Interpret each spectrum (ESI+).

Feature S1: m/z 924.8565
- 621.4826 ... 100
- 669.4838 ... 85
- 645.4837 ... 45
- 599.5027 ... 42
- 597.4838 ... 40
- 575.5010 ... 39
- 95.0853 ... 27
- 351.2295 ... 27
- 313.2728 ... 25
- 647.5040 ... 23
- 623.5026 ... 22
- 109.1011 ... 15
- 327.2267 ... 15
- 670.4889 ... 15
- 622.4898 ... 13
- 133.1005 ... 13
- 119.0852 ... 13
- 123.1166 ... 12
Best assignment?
Small ions: 133.1005 C10H13+, 123.1166 C9H15+, 119.0852 C9H11+, 109.1011 C8H13+, 95.0853 C7H11+. Formula: undetermined. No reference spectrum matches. Retention 69.7 min.

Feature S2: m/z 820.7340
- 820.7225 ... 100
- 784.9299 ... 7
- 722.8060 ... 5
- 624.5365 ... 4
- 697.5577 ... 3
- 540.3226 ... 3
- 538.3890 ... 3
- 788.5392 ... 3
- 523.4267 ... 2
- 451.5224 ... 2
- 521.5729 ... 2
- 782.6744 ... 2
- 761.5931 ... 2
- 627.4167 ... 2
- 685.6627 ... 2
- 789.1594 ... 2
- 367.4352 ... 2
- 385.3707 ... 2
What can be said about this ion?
The ion is C51H98NO6+. This scan alone may not settle the call. Retention 69.9 min.

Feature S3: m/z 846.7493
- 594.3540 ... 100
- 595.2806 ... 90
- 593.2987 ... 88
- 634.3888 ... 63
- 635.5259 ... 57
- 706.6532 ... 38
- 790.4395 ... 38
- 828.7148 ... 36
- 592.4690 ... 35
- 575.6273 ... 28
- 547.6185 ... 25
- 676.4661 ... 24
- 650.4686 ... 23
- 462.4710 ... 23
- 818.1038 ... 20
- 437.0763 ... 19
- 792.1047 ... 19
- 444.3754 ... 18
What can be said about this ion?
Ion formula probably C53H100NO6+. Retention 70.0 min.

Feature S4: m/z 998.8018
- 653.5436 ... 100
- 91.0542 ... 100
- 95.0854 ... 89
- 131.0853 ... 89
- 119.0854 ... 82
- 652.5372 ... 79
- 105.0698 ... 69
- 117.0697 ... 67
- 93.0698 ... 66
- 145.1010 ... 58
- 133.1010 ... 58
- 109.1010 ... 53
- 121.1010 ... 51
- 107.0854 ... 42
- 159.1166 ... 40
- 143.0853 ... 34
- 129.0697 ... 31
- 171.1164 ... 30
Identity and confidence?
The ion is C65H106NO6+. Likely class: Glycerolipids. What was isolated is the M+2 isotope of that ion. Retention 70.1 min.

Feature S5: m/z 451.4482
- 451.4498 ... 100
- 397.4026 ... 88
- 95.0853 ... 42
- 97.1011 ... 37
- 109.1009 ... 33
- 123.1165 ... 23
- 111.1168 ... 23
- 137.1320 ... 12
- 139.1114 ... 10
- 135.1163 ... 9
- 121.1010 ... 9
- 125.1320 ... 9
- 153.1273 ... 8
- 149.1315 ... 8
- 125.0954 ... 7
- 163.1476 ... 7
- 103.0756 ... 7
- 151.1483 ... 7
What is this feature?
Ranked ion formulas (unconfirmed): C30H59O2+, score 0.88. Assuming C30H59O2+: assigned ions: 397.4026 C26H53O2+, 163.1476 C12H19+, 153.1273 C10H17O+, 151.1483 C11H19+, 149.1315 C11H17+, 139.1114 C9H15O+, 137.1320 C10H17+, 135.1163 C10H15+, 125.1320 C9H17+, 125.0954 C8H13O+, 123.1165 C9H15+, 121.1010 C9H13+, 111.1168 C8H15+, 109.1009 C8H13+, 103.0756 C5H11O2+, 97.1011 C7H13+, 95.0853 C7H11+. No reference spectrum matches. Retention 70.1 min.

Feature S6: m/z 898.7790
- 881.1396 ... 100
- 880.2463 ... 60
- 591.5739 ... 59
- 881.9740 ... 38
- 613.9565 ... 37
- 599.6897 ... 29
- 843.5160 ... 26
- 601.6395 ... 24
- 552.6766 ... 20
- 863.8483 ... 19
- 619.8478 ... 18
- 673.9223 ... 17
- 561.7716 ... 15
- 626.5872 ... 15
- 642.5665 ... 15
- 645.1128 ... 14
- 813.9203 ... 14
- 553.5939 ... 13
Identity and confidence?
Ion formula probably C57H104NO6+. Retention 70.2 min.

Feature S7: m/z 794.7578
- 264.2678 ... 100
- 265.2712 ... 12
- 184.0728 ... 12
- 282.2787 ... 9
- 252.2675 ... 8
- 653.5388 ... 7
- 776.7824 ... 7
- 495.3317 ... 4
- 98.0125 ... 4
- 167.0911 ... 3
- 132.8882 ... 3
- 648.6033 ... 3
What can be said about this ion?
Ion C50H100NO5+, likely [M+H]+ of C50H99NO5; structure open. Retention 70.2 min.
Ranked candidates for C50H99NO5 [M+H]+: CCCCCCCCCCCCCC=CC(O)C(CO)NC(=O)CCCCCCCCCCCCCCCOCCCCCCCCCCCCCCCCO (0.17); CCCCCCCCCCCCCC=CC(O)C(CO)NC(=O)CCCCCCCCCCCCCCCCCCCCCCCCCCCCCOCCO (in silico) (0.04); other (0.79)
Annotated peaks: m/z 184.0728 C9H12O4+•; m/z 252.2675 C17H34N+; m/z 264.2678 C18H34N+; m/z 282.2787 C18H36NO+

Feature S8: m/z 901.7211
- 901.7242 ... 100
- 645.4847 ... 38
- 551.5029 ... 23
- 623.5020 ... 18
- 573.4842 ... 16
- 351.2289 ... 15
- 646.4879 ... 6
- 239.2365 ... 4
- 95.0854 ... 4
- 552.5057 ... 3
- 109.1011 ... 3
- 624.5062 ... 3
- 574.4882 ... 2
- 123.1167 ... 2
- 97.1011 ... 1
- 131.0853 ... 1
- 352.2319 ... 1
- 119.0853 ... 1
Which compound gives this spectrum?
Ion formula probably C57H98NaO6+. Retention 70.3 min.
Annotated peaks: m/z 95.0854 C7H11+; m/z 109.1011 C8H13+; m/z 123.1167 C9H15+; m/z 239.2365 C16H31O+; m/z 351.2289 C22H32NaO2+; m/z 551.5029 C35H67O4+; m/z 645.4847 C41H66NaO4+; m/z 901.7242 precursor

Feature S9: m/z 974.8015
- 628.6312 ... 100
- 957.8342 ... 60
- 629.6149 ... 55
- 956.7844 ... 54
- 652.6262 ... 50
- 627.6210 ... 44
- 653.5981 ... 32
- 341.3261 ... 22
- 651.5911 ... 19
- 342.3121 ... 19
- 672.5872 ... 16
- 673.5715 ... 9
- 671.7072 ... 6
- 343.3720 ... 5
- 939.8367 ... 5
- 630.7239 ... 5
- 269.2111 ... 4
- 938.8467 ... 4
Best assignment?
Ion formula probably C63H106NO6+. What was isolated is the M+2 isotope of that ion. Retention 70.3 min.

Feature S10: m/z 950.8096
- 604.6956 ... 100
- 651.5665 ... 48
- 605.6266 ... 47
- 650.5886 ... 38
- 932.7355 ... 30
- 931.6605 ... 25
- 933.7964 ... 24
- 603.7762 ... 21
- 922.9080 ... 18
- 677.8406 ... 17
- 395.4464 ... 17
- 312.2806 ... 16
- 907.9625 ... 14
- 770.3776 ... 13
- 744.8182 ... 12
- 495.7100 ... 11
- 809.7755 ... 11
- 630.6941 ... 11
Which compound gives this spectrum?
Ion formula probably C61H108NO6+. Retention 70.4 min.

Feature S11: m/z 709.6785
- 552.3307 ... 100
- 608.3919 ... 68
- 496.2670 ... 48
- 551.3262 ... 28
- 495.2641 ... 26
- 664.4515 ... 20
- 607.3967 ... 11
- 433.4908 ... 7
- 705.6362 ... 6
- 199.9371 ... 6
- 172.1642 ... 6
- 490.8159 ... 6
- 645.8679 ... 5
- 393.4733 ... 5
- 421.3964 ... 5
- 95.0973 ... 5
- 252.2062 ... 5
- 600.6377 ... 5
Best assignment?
Ion formula probably C44H89N2O4+. Another ion of the same compound would help confirm this. Much of the strong signal is not assigned to this ion. Retention 70.4 min.

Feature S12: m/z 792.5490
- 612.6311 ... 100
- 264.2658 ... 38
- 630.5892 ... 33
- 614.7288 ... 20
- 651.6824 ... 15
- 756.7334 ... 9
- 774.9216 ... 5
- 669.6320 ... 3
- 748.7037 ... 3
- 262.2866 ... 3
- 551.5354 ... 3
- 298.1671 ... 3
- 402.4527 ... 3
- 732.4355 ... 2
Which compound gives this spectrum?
The ion is C45H79NO8P+. This scan alone may not settle the call. Much of the strong signal is not assigned to this ion. Retention 70.5 min.

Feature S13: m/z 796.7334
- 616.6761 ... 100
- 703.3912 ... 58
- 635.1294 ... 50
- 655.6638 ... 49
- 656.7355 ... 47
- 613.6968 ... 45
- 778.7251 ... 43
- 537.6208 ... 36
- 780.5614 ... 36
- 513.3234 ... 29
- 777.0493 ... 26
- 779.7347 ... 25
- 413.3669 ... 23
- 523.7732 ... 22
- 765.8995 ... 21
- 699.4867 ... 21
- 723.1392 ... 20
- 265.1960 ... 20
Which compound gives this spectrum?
Ion formula probably C49H98NO6+. Retention 70.6 min.

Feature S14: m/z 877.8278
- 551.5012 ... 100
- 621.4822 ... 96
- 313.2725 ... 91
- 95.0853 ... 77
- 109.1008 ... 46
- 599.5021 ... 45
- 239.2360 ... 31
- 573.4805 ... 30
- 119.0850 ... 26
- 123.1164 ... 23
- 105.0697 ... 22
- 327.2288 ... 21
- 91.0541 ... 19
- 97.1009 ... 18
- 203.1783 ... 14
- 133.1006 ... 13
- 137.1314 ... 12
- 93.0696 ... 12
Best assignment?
Ion formula probably C55H109N2O5+. Another ion of the same compound would help confirm this. Retention 70.6 min.
Annotated peaks: m/z 91.0541 C7H7+; m/z 93.0696 C7H9+; m/z 95.0853 C7H11+; m/z 97.1009 C7H13+; m/z 105.0697 C8H9+; m/z 109.1008 C8H13+; m/z 119.0850 C9H11+; m/z 123.1164 C9H15+; m/z 133.1006 C10H13+; m/z 137.1314 C10H17+; m/z 203.1783 C15H23+; m/z 239.2360 C16H31O+; m/z 313.2725 C19H37O3+; m/z 551.5012 C35H67O4+

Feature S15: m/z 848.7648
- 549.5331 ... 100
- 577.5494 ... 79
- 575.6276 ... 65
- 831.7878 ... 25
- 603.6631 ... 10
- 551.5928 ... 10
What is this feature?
Ion formula probably C53H102NO6+. Much of the strong signal is not assigned to this ion. Retention 70.7 min.

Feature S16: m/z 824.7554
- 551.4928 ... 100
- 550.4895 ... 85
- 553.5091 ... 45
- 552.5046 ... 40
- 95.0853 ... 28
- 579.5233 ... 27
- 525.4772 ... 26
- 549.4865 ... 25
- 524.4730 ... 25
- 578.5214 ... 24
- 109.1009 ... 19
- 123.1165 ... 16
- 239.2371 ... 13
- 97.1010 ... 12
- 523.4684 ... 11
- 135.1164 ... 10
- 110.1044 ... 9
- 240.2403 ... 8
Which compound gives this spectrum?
Small ions: 135.1164 C10H15+, 123.1165 C9H15+, 109.1009 C8H13+, 97.1010 C7H13+, 95.0853 C7H11+. Formula: undetermined. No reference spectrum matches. Retention 70.7 min.

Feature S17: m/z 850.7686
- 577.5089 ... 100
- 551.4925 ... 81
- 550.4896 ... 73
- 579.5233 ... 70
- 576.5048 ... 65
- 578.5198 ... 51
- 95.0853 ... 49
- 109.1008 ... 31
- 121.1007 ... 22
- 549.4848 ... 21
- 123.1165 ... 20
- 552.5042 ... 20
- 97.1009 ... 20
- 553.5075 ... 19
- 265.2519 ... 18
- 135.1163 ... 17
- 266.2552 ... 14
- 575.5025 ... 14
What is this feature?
Ion formula probably C53H102NO6+. What was isolated is the M+2 isotope of that ion. Retention 70.7 min.

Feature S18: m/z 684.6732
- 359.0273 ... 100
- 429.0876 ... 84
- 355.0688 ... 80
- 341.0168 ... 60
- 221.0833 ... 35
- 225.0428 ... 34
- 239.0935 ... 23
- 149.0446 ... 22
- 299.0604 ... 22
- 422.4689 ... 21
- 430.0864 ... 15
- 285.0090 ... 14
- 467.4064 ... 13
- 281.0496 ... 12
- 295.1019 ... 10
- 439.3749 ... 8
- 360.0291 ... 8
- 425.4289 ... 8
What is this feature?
Formula: undetermined. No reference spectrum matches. Retention 70.8 min.

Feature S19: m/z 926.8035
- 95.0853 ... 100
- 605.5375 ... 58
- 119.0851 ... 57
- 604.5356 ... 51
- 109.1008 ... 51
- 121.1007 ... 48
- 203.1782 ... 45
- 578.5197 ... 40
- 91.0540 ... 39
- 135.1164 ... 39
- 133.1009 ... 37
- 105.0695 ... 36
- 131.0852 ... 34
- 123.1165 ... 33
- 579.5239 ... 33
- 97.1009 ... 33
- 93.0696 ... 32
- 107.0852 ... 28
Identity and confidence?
The ion is C59H106NO6+. Likely class: Glycerolipids. What was isolated is the M+2 isotope of that ion. Retention 70.9 min.

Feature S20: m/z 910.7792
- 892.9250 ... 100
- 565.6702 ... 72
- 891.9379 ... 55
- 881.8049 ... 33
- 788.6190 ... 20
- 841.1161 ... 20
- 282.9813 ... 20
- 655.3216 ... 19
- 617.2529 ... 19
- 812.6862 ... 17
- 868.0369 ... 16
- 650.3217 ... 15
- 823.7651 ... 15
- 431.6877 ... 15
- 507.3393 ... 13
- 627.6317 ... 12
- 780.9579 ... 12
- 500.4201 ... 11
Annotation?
Ion formula probably C58H104NO6+. Retention 70.9 min.

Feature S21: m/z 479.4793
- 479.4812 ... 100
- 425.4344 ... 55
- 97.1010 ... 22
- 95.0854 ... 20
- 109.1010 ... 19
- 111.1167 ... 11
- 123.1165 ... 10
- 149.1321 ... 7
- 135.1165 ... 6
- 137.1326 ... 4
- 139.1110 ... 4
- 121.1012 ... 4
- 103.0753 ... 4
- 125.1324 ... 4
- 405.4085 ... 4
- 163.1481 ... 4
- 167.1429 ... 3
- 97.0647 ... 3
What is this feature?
Ion formula probably C32H63O2+. Retention 71.1 min.
Annotated peaks: m/z 95.0854 C7H11+; m/z 97.0647 C6H9O+; m/z 97.1010 C7H13+; m/z 103.0753 C5H11O2+; m/z 109.1010 C8H13+; m/z 111.1167 C8H15+; m/z 121.1012 C9H13+; m/z 123.1165 C9H15+; m/z 125.1324 C9H17+; m/z 135.1165 C10H15+; m/z 137.1326 C10H17+; m/z 139.1110 C9H15O+; m/z 149.1321 C11H17+; m/z 163.1481 C12H19+; m/z 167.1429 C11H19O+; m/z 405.4085 C28H53O+ loss of C4H10O; m/z 425.4344 C28H57O2+ loss of C4H6; m/z 479.4812 precursor

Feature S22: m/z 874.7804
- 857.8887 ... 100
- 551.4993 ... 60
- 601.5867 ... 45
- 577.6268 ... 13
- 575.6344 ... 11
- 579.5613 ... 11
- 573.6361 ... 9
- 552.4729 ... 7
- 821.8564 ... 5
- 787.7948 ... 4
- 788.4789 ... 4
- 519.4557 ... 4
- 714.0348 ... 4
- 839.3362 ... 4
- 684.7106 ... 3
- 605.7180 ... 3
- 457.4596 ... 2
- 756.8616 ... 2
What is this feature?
Ion formula probably C55H104NO6+. Retention 71.2 min.

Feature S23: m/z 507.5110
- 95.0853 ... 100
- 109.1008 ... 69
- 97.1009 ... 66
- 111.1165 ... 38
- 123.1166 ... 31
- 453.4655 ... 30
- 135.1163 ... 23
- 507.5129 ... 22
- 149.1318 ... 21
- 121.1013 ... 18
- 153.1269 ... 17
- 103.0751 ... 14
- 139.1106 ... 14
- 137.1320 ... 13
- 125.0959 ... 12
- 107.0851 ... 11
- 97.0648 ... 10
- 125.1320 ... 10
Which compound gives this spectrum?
Ion formula probably C34H67O2+. Retention 71.2 min.
Annotated peaks: m/z 95.0853 C7H11+; m/z 97.0648 C6H9O+; m/z 97.1009 C7H13+; m/z 103.0751 C5H11O2+; m/z 107.0851 C8H11+; m/z 109.1008 C8H13+; m/z 111.1165 C8H15+; m/z 121.1013 C9H13+; m/z 123.1166 C9H15+; m/z 125.0959 C8H13O+; m/z 125.1320 C9H17+; m/z 135.1163 C10H15+; m/z 137.1320 C10H17+; m/z 139.1106 C9H15O+; m/z 149.1318 C11H17+; m/z 153.1269 C10H17O+; m/z 453.4655 C30H61O2+ loss of C4H6; m/z 507.5129 precursor

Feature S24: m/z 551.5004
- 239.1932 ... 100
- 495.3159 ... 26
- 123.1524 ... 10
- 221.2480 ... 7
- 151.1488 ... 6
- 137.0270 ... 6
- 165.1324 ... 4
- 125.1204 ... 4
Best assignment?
The ion is C35H67O4+. This scan alone may not settle the call. Retention 71.4 min.

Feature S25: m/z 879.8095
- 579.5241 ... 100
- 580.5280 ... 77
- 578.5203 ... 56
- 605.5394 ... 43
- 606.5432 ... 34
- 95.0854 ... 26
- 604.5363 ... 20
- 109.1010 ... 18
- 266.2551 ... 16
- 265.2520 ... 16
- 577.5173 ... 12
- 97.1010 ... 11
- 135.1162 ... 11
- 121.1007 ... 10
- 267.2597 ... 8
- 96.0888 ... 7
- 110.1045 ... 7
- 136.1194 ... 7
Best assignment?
Ion formula probably C54H107N2O6+. This scan alone may not settle the call. Retention 71.5 min.
Annotated peaks: m/z 95.0854 C7H11+; m/z 97.1010 C7H13+; m/z 109.1010 C8H13+; m/z 121.1007 C9H13+; m/z 135.1162 C10H15+; m/z 265.2520 C18H33O+; m/z 577.5173 C37H69O4+; m/z 580.5280 C36H70NO4+; m/z 605.5394 C38H71NO4+•; m/z 606.5432 C38H72NO4+

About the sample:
Source: Mus musculus
Instrument: LTQ Orbitrap Velos
Sample metadata: treatment: West Nile virus E218A mutant; time: 1 days; material: brain cortex; extract: MPLEx chloroform/methanol, lipid phase; method: LC-MS/MS lipidomics, positive mode, C18 150 mm; strain: C57BL/6J
Project: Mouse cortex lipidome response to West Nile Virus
Keywords: omics, lipidomics, WNV
Repository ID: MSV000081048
